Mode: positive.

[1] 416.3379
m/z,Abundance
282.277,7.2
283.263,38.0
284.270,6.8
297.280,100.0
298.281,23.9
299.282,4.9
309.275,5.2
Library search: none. Ranked ion formulas (unconfirmed): C23H46NO5+, score 0.41. tR 472 s.

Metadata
Study organism: Homo sapiens
MS platform: maXis
Sample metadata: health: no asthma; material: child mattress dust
Study: Mattress Dust
